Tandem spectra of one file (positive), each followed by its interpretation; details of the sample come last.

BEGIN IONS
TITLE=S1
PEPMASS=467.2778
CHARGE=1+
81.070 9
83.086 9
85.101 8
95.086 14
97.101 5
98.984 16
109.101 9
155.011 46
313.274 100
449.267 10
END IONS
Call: Best ion formula, uncertain: C22H44O8P+. tR 5.1 min.
Annotated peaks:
81.070 C6H9+
83.086 C6H11+
85.101 C6H13+
95.086 C7H11+
97.101 C7H13+
98.984 H4O4P+
109.101 C8H13+
155.011 C3H8O5P+
313.274 C19H37O3+ (C3H7O5P lost)
449.267 C22H42O7P+ (H2O lost)

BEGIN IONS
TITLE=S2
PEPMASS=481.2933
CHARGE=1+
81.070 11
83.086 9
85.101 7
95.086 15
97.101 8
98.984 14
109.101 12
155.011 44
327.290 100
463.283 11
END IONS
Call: Best ion formula, uncertain: C23H46O8P+. Class: Glycerophospholipids. tR 5.2 min.
Annotated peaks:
81.070 C6H9+
83.086 C6H11+
85.101 C6H13+
95.086 C7H11+
97.101 C7H13+
98.984 H4O4P+
109.101 C8H13+
155.011 C3H8O5P+
327.290 C20H39O3+ (C3H7O5P lost)
463.283 C23H44O7P+ (H2O lost)

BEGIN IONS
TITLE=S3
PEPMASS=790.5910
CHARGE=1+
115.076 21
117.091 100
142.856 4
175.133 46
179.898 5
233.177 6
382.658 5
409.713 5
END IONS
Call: Likely CC(O)COC(C)COC(C)COC(C)COC(C)COC(C)COC(C)COC(C)COC(C)COC(C)COC(C)COC(C)COC(C)CO (C39H80O14, [M+NH4]+). Class: Organooxygen compounds. tR 5.1 min.
Candidates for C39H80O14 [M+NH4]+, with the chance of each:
CC(O)COC(C)COC(C)COC(C)COC(C)COC(C)COC(C)COC(C)COC(C)COC(C)COC(C)COC(C)COC(C)CO (0.74)
other (0.26)
Annotated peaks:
115.076 C6H11O2+
117.091 C6H13O2+
175.133 C9H19O3+

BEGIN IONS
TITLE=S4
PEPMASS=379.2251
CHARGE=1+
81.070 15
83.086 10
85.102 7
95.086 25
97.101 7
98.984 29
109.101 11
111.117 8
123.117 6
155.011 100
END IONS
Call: Formula candidates: C18H36O6P+ 0.64; C23H32NaO3+ 0.09. The first would be C18H35O6P as [M+H]+. Assuming C18H36O6P+: main product ions: 155.011 C3H8O5P+, 123.117 C9H15+, 111.117 C8H15+, 109.101 C8H13+, 98.984 H4O4P+, 97.101 C7H13+, 95.086 C7H11+, 85.102 C6H13+, 83.086 C6H11+, 81.070 C6H9+. tR 5.1 min.

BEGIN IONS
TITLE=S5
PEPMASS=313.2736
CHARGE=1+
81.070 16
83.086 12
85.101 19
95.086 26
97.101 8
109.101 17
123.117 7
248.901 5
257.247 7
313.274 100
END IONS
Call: Likely the lipid MG 16:0 (C19H38O4, [M+H-H2O]+). tR 5.1 min.
Annotated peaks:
81.070 C6H9+
83.086 C6H11+
85.101 C6H13+
95.086 C7H11+
97.101 C7H13+
109.101 C8H13+
123.117 C9H15+ (C10H22O3 lost)
257.247 C16H33O2+ (C3H4O lost)
313.274 precursor

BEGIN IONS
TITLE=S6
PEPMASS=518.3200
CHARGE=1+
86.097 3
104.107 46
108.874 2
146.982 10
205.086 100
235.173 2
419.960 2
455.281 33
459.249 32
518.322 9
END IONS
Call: A weak lead: LPC 16:0, C24H50NO7P, [M+Na]+. tR 5.1 min.
Annotated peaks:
104.107 C5H14NO+
146.982 C2H5NaO4P+
205.086 C12H13O3+
459.249 C21H41NaO7P+ (C3H9N lost)
518.322 precursor

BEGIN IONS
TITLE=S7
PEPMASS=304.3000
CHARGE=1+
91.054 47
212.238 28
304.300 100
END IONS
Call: Benzododecinium, CCCCCCCCCCCC[N+](C)(C)Cc1ccccc1 or a close isomer (C21H38N, [M]+). Class: Benzene and substituted derivatives. tR 5.2 min.
Candidates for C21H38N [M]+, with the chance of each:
Benzododecinium, CCCCCCCCCCCC[N+](C)(C)Cc1ccccc1 (0.97)
other (0.03)
Annotated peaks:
91.054 C7H7+
212.238 C14H30N+ (C7H8 lost)
304.300 precursor

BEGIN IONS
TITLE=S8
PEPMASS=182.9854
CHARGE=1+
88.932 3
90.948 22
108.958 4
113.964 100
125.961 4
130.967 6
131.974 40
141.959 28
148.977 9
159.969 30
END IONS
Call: Reads as inorganic or metal-containing ion. tR 5.1 min.

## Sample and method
Sample origin: Bacillus cereus
Acquired on: Q Exactive
Study design: Bacillus cereus AH187 wild type and mutant strains were grown on solid LB medium for 48 h. The design compares mutants with the wild type by untargeted mass spectrometry.
Preparation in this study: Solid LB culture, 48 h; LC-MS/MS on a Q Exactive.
Run details: strain: AH187; time: 48 h; medium: LB agar
Dataset: Baccereus
